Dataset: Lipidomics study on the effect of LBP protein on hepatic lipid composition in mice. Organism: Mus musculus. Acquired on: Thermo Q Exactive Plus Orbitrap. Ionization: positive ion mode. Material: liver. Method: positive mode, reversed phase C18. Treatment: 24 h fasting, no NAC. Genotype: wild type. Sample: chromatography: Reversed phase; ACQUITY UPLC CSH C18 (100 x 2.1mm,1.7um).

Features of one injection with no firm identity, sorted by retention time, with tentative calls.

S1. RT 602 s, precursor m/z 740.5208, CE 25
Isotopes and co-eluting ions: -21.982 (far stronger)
m/z 95.0857|8% C7H11+,109.1011|5% C8H13+,120.9660|8%,164.0077|18% C2H8NNaO4P+,203.1791|6% C15H23+,313.2724|44%,577.5162|10% C35H70NaO4+ (C4H6NO4P lost),599.5009|100% C37H68NaO4+ (C2H8NO4P lost),697.4757|7%,740.5179|8% C39H76NNaO8P+ (precursor)
Interpretation: Probably PE 34:1, C39H76NO8P, as [M+Na]+. This ion alone may not settle the call.

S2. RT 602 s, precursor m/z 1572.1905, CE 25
m/z 86.0968|4%,184.0728|100% C5H15NO4P+,786.5986|26%,1572.1925|6% C88H169N2O16P2+ (precursor)
Interpretation: Lipid PC 36:2 (C44H84NO8P, [2M+H]+); chains and positions are not fixed. This ion alone may not settle the call.

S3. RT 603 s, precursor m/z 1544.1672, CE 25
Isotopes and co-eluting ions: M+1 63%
m/z 86.0968|4%,184.0728|100% C5H15NO4P+,758.5676|12%,786.5986|12%,1544.1597|5% C86H165N2O16P2+ (precursor)
Interpretation: Tentative composition C86H165N2O16P2+.

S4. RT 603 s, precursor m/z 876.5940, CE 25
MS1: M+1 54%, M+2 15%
m/z 81.0703|5% C6H9+,95.0858|5% C7H11+,109.1013|3%,123.1166|2%,158.0808|4%,176.0912|2%,220.0365|8% C7H11NO5P+,263.2364|3%,577.5174|3%,603.5333|100% C39H71O4+
Interpretation: Tentative composition C46H87NO12P+. Likely class: Glycerophospholipids.

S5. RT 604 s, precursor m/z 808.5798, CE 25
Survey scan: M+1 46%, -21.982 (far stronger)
m/z 86.0968|19% C5H12N+,146.9814|50% C2H5NaO4P+,184.0729|100%,185.0764|7%,186.0767|2%,465.2363|4%,603.5342|19%,625.5156|65%,749.5075|39% C41H75NaO8P+ (C3H9N lost),808.5809|45% C44H84NNaO8P+ (precursor)
Interpretation: Tentative composition C44H84NNaO8P+. Likely class: Glycerophospholipids.

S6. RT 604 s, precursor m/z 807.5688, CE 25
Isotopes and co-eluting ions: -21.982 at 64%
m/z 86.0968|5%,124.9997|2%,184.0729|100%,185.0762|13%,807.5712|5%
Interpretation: Probably PC 38:6, C46H80NO8P, as [M+H]+. The selected precursor is its M+1 isotope peak.

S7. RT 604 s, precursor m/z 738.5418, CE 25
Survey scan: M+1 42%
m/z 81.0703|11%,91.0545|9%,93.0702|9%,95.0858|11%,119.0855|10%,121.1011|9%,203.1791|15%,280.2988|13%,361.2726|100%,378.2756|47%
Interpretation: Ion formula C42H77NO7P+; adduct and structure open.

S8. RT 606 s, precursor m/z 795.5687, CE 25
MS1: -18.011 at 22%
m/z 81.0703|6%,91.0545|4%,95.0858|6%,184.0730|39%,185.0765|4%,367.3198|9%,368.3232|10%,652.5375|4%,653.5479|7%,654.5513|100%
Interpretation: Tentative composition C45H81NO8P+. The selected precursor is its M+1 isotope peak.

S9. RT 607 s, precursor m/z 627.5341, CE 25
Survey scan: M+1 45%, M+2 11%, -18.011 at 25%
m/z 81.0703|20% C6H9+,85.1016|14% C6H13+,91.0546|17% C7H7+,95.0858|28% C7H11+,105.0701|13% C8H9+,109.1013|15% C8H13+,119.0855|17% C9H11+,203.1791|16% C15H23+,341.3040|100%,627.5334|72% C41H71O4+ (precursor)
Interpretation: Ion formula C41H71O4+; adduct and structure open. Likely class: Glycerolipids.

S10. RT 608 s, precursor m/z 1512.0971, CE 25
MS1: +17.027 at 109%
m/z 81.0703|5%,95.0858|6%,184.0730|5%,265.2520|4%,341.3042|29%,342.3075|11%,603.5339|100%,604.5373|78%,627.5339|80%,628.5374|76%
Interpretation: Tentative composition C84H157N2O16P2+. This ion alone may not settle the call. Some main peaks are unassigned, so the spectrum may be mixed.

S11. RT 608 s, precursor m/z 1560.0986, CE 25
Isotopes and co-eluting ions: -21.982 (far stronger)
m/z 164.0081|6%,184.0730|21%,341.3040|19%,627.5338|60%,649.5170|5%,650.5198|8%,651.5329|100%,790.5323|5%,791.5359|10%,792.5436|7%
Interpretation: Tentative composition C88H157N2O16P2+. This ion alone may not settle the call. Some main peaks are unassigned, so the spectrum may be mixed.

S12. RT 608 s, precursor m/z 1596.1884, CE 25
m/z 86.0968|4% C5H12N+,184.0730|100% C5H15NO4P+,786.6000|11%,810.5994|12%,1596.1932|5% C90H169N2O16P2+ (precursor)
Interpretation: Tentative composition C90H169N2O16P2+.

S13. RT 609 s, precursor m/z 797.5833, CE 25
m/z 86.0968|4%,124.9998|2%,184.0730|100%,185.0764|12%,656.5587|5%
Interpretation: Tentative composition C45H83NO8P+. The spectrum may be mixed.

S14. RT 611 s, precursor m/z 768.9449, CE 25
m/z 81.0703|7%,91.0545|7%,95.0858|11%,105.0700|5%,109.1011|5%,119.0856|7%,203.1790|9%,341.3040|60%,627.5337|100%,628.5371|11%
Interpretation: By mass alone: 119.0856 C9H11+, 109.1011 C8H13+, 105.0700 C8H9+, 95.0858 C7H11+, 91.0545 C7H7+, 81.0703 C6H9+. No formula scored well. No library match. The spectrum may be mixed.

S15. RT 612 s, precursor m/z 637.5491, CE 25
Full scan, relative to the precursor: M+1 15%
m/z 81.0702|15% C6H9+,95.0858|14% C7H11+,96.0892|7%,109.1012|8% C8H13+,337.2724|32%,338.2762|88%,339.2792|100% C23H35N2+,340.2823|52%,602.5127|59% C38H68NO4+ (H2O + NH3 lost),620.5189|13%
Interpretation: Tentative composition C38H73N2O5+. This ion alone may not settle the call.

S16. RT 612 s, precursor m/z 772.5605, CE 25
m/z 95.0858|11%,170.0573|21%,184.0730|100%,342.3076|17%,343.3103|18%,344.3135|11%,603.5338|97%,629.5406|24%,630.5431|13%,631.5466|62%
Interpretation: Mass differences fit C2H8NO4P to 631.5466. By mass alone: 95.0858 C7H11+. No formula scored well. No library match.

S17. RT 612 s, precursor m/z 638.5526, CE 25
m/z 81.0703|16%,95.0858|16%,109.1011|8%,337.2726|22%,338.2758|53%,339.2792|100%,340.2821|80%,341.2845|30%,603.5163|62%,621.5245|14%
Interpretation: Mass differences fit H2O + NH3 to 603.5163. By mass alone: 109.1011 C8H13+, 95.0858 C7H11+, 81.0703 C6H9+. No formula scored well. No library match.

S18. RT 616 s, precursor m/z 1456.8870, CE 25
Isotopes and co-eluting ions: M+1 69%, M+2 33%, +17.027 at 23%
m/z 126.0549|13% C6H8NO2+,138.0547|10% C7H8NO2+,144.0653|11% C6H10NO3+,186.0757|35% C8H12NO4+,204.0862|100% C8H14NO5+,264.2679|41% C18H34N+,290.0863|12% C11H16NO8+,366.1385|11% C14H24NO10+,604.6018|27%,766.6544|8%
Interpretation: Ion C71H130N3O27+, likely [M+H]+ of C71H129N3O27; structure open. Likely class: Sphingolipids.
Possible structures for C71H129N3O27 [M+H]+ (probability): 0.46 CCCCCCCCCCCCCC=CC(O)C(COC1OC(CO)C(OC2OC(CO)C(OC3OC(CO)C(O)C(O)C3NC(C)=O)C(OC3(C(=O)O)CC(O)C(NC(=O)CO)C(C(O)C(O)CO)O3)C2O)C(O)C1O)NC(=O)CCCCCCCCCCCCCCCCCCCCC; 0.54 something else

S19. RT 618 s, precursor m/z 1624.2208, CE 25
m/z 86.0968|4% C5H12N+,184.0728|100% C5H15NO4P+,812.6142|23%,1624.2202|5% C92H173N2O16P2+ (precursor)
Interpretation: Probably PC 38:3, C46H86NO8P, as [2M+H]+. This ion alone may not settle the call.

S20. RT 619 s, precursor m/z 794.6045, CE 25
m/z 81.0704|2%,86.0968|4%,95.0858|2%,124.9996|2%,184.0730|100% C5H15NO4P+,367.3203|4%,653.5490|43%,794.6029|5% C46H85NO7P+ (precursor)
Interpretation: Probably PC O-38:5, C46H84NO7P, as [M+H]+. The spectrum may be mixed.

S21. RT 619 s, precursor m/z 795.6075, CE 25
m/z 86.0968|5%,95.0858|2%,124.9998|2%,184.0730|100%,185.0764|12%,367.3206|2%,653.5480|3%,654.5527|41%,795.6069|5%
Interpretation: Probably PC O-38:5, C46H84NO7P, as [M+H]+. The selected precursor is its M+1 isotope peak. The spectrum may be mixed.

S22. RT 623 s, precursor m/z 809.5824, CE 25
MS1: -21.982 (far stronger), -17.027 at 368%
m/z 86.0968|6% C5H12N+,124.9996|2%,146.9814|4%,184.0729|100% C5H15NO4P+,185.0764|14%,186.0773|3%,626.5189|5%,668.5602|14%,750.5107|3%,809.5845|9% C45H82N2O8P+ (precursor)
Interpretation: Tentative composition C45H82N2O8P+. This ion alone may not settle the call.

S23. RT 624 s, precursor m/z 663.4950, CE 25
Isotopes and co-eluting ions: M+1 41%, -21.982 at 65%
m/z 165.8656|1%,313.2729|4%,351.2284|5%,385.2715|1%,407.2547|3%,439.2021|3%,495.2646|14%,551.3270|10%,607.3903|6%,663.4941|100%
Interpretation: Ion formula C41H68NaO5+; adduct and structure open. This ion alone may not settle the call.

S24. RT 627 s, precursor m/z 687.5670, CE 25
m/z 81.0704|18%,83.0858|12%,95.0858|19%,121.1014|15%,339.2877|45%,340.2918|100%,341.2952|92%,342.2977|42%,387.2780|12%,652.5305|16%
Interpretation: Mass differences fit H2O + NH3 to 652.5305. By mass alone: 121.1014 C9H13+, 95.0858 C7H11+, 83.0858 C6H11+, 81.0704 C6H9+. No formula scored well. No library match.

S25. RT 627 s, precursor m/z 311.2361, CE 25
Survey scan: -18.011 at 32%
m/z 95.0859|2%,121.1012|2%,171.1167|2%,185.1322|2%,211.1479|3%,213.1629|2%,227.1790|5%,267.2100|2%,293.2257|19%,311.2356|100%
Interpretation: Mass differences fit H2O to 293.2257. Ranked ion formulas (unconfirmed): C22H31O+, score 0.96. Assuming C22H31O+: peaks explained: 293.2257 C22H29+, 267.2100 C20H27+, 227.1790 C17H23+, 211.1479 C16H19+, 185.1322 C14H17+, 171.1167 C13H15+, 121.1012 C9H13+, 95.0859 C7H11+. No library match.

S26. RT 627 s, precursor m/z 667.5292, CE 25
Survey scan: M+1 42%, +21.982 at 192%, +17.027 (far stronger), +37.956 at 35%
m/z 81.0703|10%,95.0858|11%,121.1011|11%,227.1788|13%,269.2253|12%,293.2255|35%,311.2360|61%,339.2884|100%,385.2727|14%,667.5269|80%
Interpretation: Tentative composition C43H71O5+.

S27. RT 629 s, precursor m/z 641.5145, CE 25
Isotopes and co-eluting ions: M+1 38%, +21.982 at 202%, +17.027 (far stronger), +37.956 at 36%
m/z 81.0703|28% C6H9+,91.0545|19% C7H7+,95.0858|36% C7H11+,109.1013|22% C8H13+,119.0855|20% C9H11+,203.1789|17% C15H23+,293.2254|21%,311.2360|43%,313.2727|61%,355.3196|100%
Interpretation: Ion formula C41H69O5+; adduct and structure open. Likely class: Glycerolipids.

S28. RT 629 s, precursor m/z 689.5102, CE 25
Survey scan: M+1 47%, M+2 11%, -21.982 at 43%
m/z 301.2331|1%,339.2885|5%,351.2288|7% C22H32NaO2+,361.2708|1% C21H38NaO3+,385.2737|1%,407.2545|3%,689.5101|100% C43H70NaO5+ (precursor)
Interpretation: Tentative composition C43H70NaO5+.

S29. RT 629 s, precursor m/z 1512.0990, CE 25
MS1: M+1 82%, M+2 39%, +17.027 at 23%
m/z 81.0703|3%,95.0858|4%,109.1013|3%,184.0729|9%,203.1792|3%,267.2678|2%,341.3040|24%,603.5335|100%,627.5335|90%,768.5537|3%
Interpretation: Tentative composition C84H157N2O16P2+. This ion alone may not settle the call. Some main peaks are unassigned, so the spectrum may be mixed.

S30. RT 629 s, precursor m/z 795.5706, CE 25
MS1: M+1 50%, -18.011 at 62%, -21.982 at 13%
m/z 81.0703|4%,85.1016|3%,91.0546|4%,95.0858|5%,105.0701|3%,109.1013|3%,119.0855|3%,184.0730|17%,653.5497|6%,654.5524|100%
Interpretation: Ion formula C45H81NO8P+; adduct and structure open. Likely class: Glycerophospholipids. The selected precursor is its M+1 isotope peak.

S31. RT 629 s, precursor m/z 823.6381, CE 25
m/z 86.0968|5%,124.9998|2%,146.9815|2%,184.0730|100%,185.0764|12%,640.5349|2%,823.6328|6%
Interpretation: Lipid PC O-40:5 (C48H88NO7P, [M+H]+); chains and positions are not fixed. The selected precursor is its M+1 isotope peak.

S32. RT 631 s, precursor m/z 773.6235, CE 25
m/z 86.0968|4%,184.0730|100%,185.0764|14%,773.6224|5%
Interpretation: Probably PC O-36:2, C44H86NO7P, as [M+H]+. The selected precursor is its M+1 isotope peak.

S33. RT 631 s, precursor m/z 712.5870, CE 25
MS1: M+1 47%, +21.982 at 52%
m/z 81.0701|39% C6H9+,95.0859|29% C7H11+,119.0857|28% C9H11+,133.1008|36% C10H13+,135.1167|33% C10H15+,255.2101|23% C19H27+,301.2189|60%,389.3044|47% C25H41O3+,390.3069|100%,391.3094|76% C24H41NO3+•
Interpretation: Tentative composition C45H78NO5+. Likely class: Glycerolipids.

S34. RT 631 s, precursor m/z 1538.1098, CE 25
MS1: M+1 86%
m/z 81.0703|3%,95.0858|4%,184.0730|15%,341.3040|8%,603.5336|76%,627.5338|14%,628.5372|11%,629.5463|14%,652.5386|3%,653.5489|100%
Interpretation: Tentative composition C84H160N2NaO16P2+. This ion alone may not settle the call. Some main peaks are unassigned, so the spectrum may be mixed.
